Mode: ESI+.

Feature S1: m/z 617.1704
159.044, 22% C10H7O2+
177.055, 16% C10H9O3+
189.054, 24% C11H9O3+
190.062, 29% C11H10O3+•
191.070, 100% C11H11O3+
192.078, 45% C11H12O3+•
205.049, 43% C11H9O4+
206.057, 26% C11H10O4+•
207.065, 41% C11H11O4+
319.097, 15% C20H15O4+
333.076, 19% C20H13O5+
335.092, 16% C20H15O5+
361.070, 18%
379.080, 20%
393.094, 14%
409.124, 14%
412.115, 19%
507.108, 13%
Interpretation: Tentative composition C26H33O17+. tR 290 s.

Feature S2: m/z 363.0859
90.977, 1%
191.085, 2%
219.080, 3%
247.075, 11% C17H11O2+ loss of C4H4O4
275.070, 27% C18H11O3+ loss of C3H4O3
287.070, 1%
303.065, 100% C19H11O4+ loss of C2H4O2
307.096, 2%
331.060, 17% C20H11O5+ loss of CH4O
335.090, 3%
363.086, 58% precursor
Interpretation: Tentative composition C21H15O6+. tR 293 s.

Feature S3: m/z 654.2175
147.044, 7% C9H7O2+
165.055, 5% C9H9O3+
175.039, 22% C10H7O3+
177.054, 4%
191.070, 5% C11H11O3+
193.049, 27% C10H9O4+
205.050, 5% C11H9O4+
207.065, 100% C11H11O4+
275.070, 4%
303.065, 7% C19H11O4+
307.095, 5%
331.059, 5%
335.090, 11%
349.070, 4% C20H13O6+
363.086, 21% C21H15O6+
381.095, 9%
395.112, 11% C22H19O7+
569.133, 5%
Interpretation: C33H36NO13+; most likely C33H32O13 as [M+NH4]+. No structure assigned. tR 294 s.

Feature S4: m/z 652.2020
205.049, 100% C11H9O4+
206.057, 24% C11H10O4+•
207.065, 59% C11H11O4+
319.060, 21% C19H11O5+
333.076, 31% C20H13O5+
335.091, 59% C20H15O5+
351.086, 28% C20H15O6+
361.070, 43% C21H13O6+
363.086, 21% C21H15O6+
365.102, 23% C21H17O6+
379.081, 44% C21H15O7+
393.097, 29% C22H17O7+
395.113, 28% C22H19O7+
411.107, 22% C22H19O8+
421.091, 23% C23H17O8+
507.107, 24% C30H19O8+ loss of C3H15NO5
535.102, 21% C31H19O9+ loss of C2H15NO4
567.128, 75% C32H23O10+ loss of CH11NO3
Interpretation: C33H34NO13+; most likely C33H30O13 as [M+NH4]+. No structure assigned. tR 294 s.

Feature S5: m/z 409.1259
191.071, 10% C11H11O3+
201.053, 9% C10H10NaO3+
202.059, 42%
203.068, 52% C10H12NaO3+
241.047, 6% C12H10NaO4+ loss of C9H12O3
254.057, 7%
289.051, 7%
301.085, 9%
317.080, 9% C18H14NaO4+ loss of C3H8O3
333.110, 15% C19H18NaO4+ loss of C2H4O3
337.142, 7% C19H22NaO4+ loss of C2O3
345.038, 6%
349.108, 7% C21H17O5+ loss of H5NaO2
365.135, 70% C20H22NaO5+ loss of CO2
377.066, 7%
377.102, 61%
381.130, 24% C20H22NaO6+ loss of CO
409.127, 100% precursor
Interpretation: C21H22NaO7+; most likely C21H22O7 as [M+Na]+. No structure assigned. Another ion of the same compound would help confirm this. tR 295 s.

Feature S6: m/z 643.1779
177.055, 4%
191.069, 2%
197.021, 3%
199.036, 23% C10H8NaO3+
203.068, 9% C10H12NaO3+
213.052, 4% C11H10NaO3+
228.039, 2%
229.047, 36% C11H10NaO4+
231.063, 100% C11H12NaO4+
390.107, 30% C21H19NaO6+•
391.115, 16% C21H20NaO6+
405.092, 2%
419.108, 2%
435.104, 4%
437.121, 15% C22H22NaO8+
581.177, 3%
599.188, 19% C32H32NaO10+ loss of CO2
611.152, 11% C32H28NaO11+ loss of CH4O
Interpretation: C33H32NaO12+; most likely C33H32O12 as [M+Na]+. No structure assigned. tR 295 s.

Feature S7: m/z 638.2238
121.065, 4% C8H9O+
149.060, 39% C9H9O2+
159.044, 6% C10H7O2+
175.039, 4%
177.054, 100% C10H9O3+
191.070, 52% C11H11O3+
193.050, 6% C10H9O4+
207.065, 15% C11H11O4+
209.081, 57% C11H13O4+
289.086, 4% C19H13O3+
305.081, 6% C19H13O4+
333.076, 5% C20H13O5+
337.104, 4%
365.102, 14% C21H17O6+
383.114, 5% C21H19O7+
397.128, 5% C22H21O7+
509.161, 4% C31H25O7+ loss of C2H11NO5
541.184, 6%
Interpretation: C33H36NO12+; most likely C33H32O12 as [M+NH4]+. No structure assigned. tR 295 s.

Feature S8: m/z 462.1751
147.044, 7% C9H7O2+
165.054, 2%
175.039, 25% C10H7O3+
179.070, 2%
193.049, 22% C10H9O4+
207.065, 100% C11H11O4+
303.065, 1%
363.086, 4%
Interpretation: C23H28NO9+; most likely C23H24O9 as [M+NH4]+. No structure assigned. tR 297 s.

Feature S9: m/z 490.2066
147.044, 6% C9H7O2+
165.054, 3%
175.039, 20% C10H7O3+
193.049, 18% C10H9O4+
205.049, 2%
207.065, 100% C11H11O4+
229.046, 7%
235.060, 2%
243.063, 5%
275.070, 2%
283.118, 2%
303.064, 2%
331.058, 1%
363.086, 7%
381.097, 2%
405.130, 3%
449.084, 7%
Interpretation: Tentative composition C25H32NO9+. tR 298 s.

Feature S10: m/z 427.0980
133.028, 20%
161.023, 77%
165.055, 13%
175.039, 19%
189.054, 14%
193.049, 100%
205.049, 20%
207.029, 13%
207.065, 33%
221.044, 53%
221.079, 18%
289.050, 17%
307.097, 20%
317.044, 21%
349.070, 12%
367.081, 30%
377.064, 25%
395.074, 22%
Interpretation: Ranked ion formulas (unconfirmed): C20H20NaO9+ (score 0.37, explains 97%). Precursor loses CH4O to 395.074. tR 300 s.

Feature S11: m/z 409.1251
143.047, 7% C8H8NaO+
163.036, 2%
174.065, 8%
202.060, 68% C10H11NaO3+•
203.068, 12% C10H12NaO3+
226.060, 1%
229.047, 8% C11H10NaO4+ loss of C10H12O3
230.055, 26% C11H11NaO4+•
231.063, 1%
286.082, 2%
333.109, 2%
337.141, 9% C19H22NaO4+ loss of C2O3
349.105, 6% C19H18NaO5+ loss of C2H4O2
365.136, 5% C20H22NaO5+ loss of CO2
377.100, 4% C20H18NaO6+ loss of CH4O
381.081, 2%
381.130, 84% C20H22NaO6+ loss of CO
409.125, 100% precursor
Interpretation: C21H22NaO7+; most likely C21H22O7 as [M+Na]+. No structure assigned. tR 300 s.

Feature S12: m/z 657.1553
149.060, 26% C9H9O2+
202.060, 17% C10H11NaO3+•
207.065, 13% C11H11O4+
228.039, 18% C11H9NaO4+•
229.047, 26% C11H10NaO4+
230.056, 11% C11H11NaO4+•
231.027, 16% C10H8NaO5+
231.062, 17% C11H12NaO4+
241.047, 27% C12H10NaO4+
244.034, 11% C11H9NaO5+•
245.042, 100% C11H10NaO5+
246.049, 63%
404.122, 15% C22H21NaO6+•
406.101, 13%
407.112, 19% C21H20NaO7+
451.100, 87% C22H20NaO9+
613.167, 41% C32H30NaO11+ loss of CO2
657.159, 72% precursor
Interpretation: C33H30NaO13+; most likely C33H30O13 as [M+Na]+. No structure assigned. Another ion of the same compound would help confirm this. tR 302 s.

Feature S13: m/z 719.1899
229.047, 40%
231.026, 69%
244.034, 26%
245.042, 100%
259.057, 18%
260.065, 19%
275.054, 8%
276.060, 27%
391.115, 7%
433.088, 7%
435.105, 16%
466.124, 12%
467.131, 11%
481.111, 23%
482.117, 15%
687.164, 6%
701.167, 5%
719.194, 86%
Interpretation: Ranked ion formulas (unconfirmed): C30H36N2NaO17+ (score 0.17, explains 94%). tR 302 s.

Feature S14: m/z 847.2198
207.065, 1%
227.031, 3%
228.039, 16% C11H9NaO4+•
229.047, 100% C11H10NaO4+
230.054, 7%
231.062, 11% C11H12NaO4+
247.057, 3%
391.115, 2%
435.105, 72% C22H20NaO8+
Interpretation: C44H40NaO16+; most likely C22H20O8 as [2M+Na]+. No structure assigned. Another ion of the same compound would help confirm this. tR 303 s.

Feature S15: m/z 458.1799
81.070, 27% C6H9+
95.086, 8% C7H11+
123.117, 28% C9H15+
147.044, 7% C9H7O2+
151.111, 4% C10H15O+
169.122, 8% C10H17O2+
175.039, 23% C10H7O3+
187.133, 4%
193.050, 19% C10H9O4+
207.065, 100% C11H11O4+
249.079, 58% C16H11NO2+•
249.104, 4%
303.067, 3%
335.090, 3%
343.176, 5%
363.087, 15% C21H15O6+ loss of C3H13NO2
381.096, 4%
395.113, 8% C22H19O7+ loss of C2H9NO
Interpretation: Tentative composition C24H28NO8+. A better scan would help confirm this. tR 304 s.

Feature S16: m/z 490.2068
147.044, 6% C9H7O2+
161.060, 1%
165.055, 3%
175.039, 17% C10H7O3+
179.070, 2%
189.055, 2%
193.049, 13% C10H9O4+
193.086, 4% C11H13O3+
207.065, 100% C11H11O4+
221.081, 16% C12H13O4+
Interpretation: Tentative composition C25H32NO9+. tR 304 s.

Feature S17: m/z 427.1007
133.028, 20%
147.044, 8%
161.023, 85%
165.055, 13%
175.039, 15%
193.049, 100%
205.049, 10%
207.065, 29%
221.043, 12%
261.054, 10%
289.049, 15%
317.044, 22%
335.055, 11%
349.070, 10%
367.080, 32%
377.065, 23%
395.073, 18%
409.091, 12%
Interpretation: Ranked ion formulas (unconfirmed): C16H20N4O8P+ (score 0.22, explains 95%); C14H23N2O11S+ (score 0.11, explains 91%); C20H20NaO9+ (score 0.11, explains 93%). Precursor loses H2O to 409.091, C2H4O2 to 367.080. tR 306 s.

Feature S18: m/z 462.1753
91.055, 1%
119.049, 1%
147.044, 10% C9H7O2+
148.047, 7%
165.054, 3%
166.058, 2%
175.039, 31% C10H7O3+
176.042, 22%
179.070, 2%
180.074, 1%
193.049, 25% C10H9O4+
194.053, 19%
207.065, 100% C11H11O4+
208.068, 89%
304.068, 2%
336.093, 1%
364.089, 7%
382.100, 1%
Interpretation: C23H28NO9+; most likely C23H24O9 as [M+NH4]+. No structure assigned. tR 308 s.
Chance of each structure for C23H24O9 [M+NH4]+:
- 14% COC(=O)C=Cc1cc(OC)c(OC(=O)C=Cc2cc(OC)c(O)c(OC)c2)c(OC)c1 (in silico)
- 3% COC(=O)C=Cc1ccc(OC(CO)C(OC(C)=O)c2ccc3c(c2)OCO3)c(OC)c1 (in silico)
- 83% none of these

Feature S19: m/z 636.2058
147.044, 13% C9H7O2+
165.055, 5% C9H9O3+
175.039, 33% C10H7O3+
177.054, 7% C10H9O3+
191.070, 14% C11H11O3+
193.049, 29% C10H9O4+
205.050, 6% C11H9O4+
207.065, 100% C11H11O4+
307.096, 22% C19H15O4+
309.111, 30%
335.091, 27% C20H15O5+
337.107, 14% C20H17O5+
355.118, 5% C20H19O6+
363.087, 15% C21H15O6+
367.117, 9% C21H19O6+
381.097, 5% C21H17O7+
395.112, 19% C22H19O7+
413.121, 5%
Interpretation: Tentative composition C33H34NO12+. tR 308 s.

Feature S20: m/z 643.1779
199.037, 23% C10H8NaO3+
203.068, 9% C10H12NaO3+
213.052, 3%
229.047, 33% C11H10NaO4+
231.063, 100% C11H12NaO4+
333.109, 4%
335.089, 4% C18H16NaO5+
363.119, 3%
377.098, 5%
391.115, 13% C21H20NaO6+
405.095, 6% C21H18NaO7+
419.109, 12% C22H20NaO7+
435.104, 56% C22H20NaO8+
436.112, 30% C22H21NaO8+•
437.120, 65% C22H22NaO8+
581.179, 3%
611.150, 3%
643.178, 16% precursor
Interpretation: C33H32NaO12+; most likely C33H32O12 as [M+Na]+. No structure assigned. tR 310 s.

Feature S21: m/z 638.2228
147.044, 11% C9H7O2+
149.060, 23% C9H9O2+
175.039, 26% C10H7O3+
177.055, 35% C10H9O3+
179.070, 15% C10H11O3+
191.070, 59% C11H11O3+
193.050, 27% C10H9O4+
207.065, 75% C11H11O4+
209.081, 16% C11H13O4+
277.086, 15% C18H13O3+
305.080, 21% C19H13O4+
333.075, 16% C20H13O5+
337.106, 22%
347.091, 19% C21H15O5+
365.102, 100% C21H17O6+
379.119, 10% C22H19O6+
383.113, 17% C21H19O7+
397.127, 30% C22H21O7+
Interpretation: C33H36NO12+; most likely C33H32O12 as [M+NH4]+. No structure assigned. tR 310 s.

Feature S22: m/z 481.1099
215.031, 12% C10H8NaO4+
228.039, 1%
229.047, 2% C11H10NaO4+
231.063, 1%
243.026, 20% C11H8NaO5+
244.034, 3%
245.042, 4% C11H10NaO5+
247.058, 43% C11H12NaO5+
275.052, 38% C12H12NaO6+
276.060, 3%
420.081, 1%
421.091, 2%
425.120, 2% C21H22NaO8+ loss of C2O2
437.120, 5% C22H22NaO8+ loss of CO2
449.021, 1%
449.084, 13% C22H18NaO9+ loss of CH4O
453.116, 2% C22H22NaO9+ loss of CO
481.110, 100% precursor
Interpretation: C23H22NaO10+; most likely C23H22O10 as [M+Na]+. No structure assigned. tR 312 s.

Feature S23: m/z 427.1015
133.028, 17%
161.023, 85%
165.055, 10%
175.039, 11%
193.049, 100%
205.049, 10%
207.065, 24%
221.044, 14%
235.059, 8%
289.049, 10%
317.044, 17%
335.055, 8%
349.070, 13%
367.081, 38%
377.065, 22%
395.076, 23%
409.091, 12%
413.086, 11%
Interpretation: Ranked ion formulas (unconfirmed): C22H19O9+ (score 0.74, explains 94%); C14H23N2O11S+ (score 0.22, explains 97%). Assuming C22H19O9+: fragment formulas: 413.086 C21H17O9+, 409.091 C22H17O8+, 395.076 C21H15O8+, 377.065 C21H13O7+, 367.081 C20H15O7+, 349.070 C20H13O6+, 335.055 C19H11O6+, 221.044 C11H9O5+, 207.065 C11H11O4+, 205.049 C11H9O4+, 193.049 C10H9O4+, 175.039 C10H7O3+, 165.055 C9H9O3+, 161.023 C9H5O3+, 133.028 C8H5O2+. Precursor loses H2O to 409.091, CH4O to 395.076, C2H4O2 to 367.081. tR 312 s.

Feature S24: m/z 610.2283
121.065, 3%
147.044, 7% C9H7O2+
149.060, 10% C9H9O2+
165.055, 2%
175.039, 22% C10H7O3+
181.086, 5% C10H13O3+
193.050, 20% C10H9O4+
207.065, 100% C11H11O4+
275.069, 5%
303.065, 10% C19H11O4+
307.096, 4%
321.077, 4%
331.061, 6% C20H11O5+
335.091, 14%
349.069, 3%
363.086, 36% C21H15O6+
381.096, 20% C21H17O7+
395.112, 56% C22H19O7+
Interpretation: C32H36NO11+; most likely C32H32O11 as [M+NH4]+. No structure assigned. tR 313 s.

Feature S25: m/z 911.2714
210.134, 1%
229.048, 3%
231.027, 2%
260.064, 2%
261.074, 4%
272.067, 1%
379.152, 7% C21H24NaO5+
391.115, 7% C21H20NaO6+
403.082, 2%
423.142, 12% C22H24NaO7+
435.105, 15% C22H20NaO8+
467.131, 100% C23H24NaO9+
477.531, 1%
891.296, 1%
Interpretation: Tentative composition C46H48NaO18+. tR 313 s.

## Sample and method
Source: Stachytarpheta cayennensis
MS platform: Q Exactive
This injection: material: plant; method: C18 reverse phase, positive mode, Q Exactive; extract: methanol-water (4:1); latitude and longitude as deposited: 21.64 N, 158.06 W
Title: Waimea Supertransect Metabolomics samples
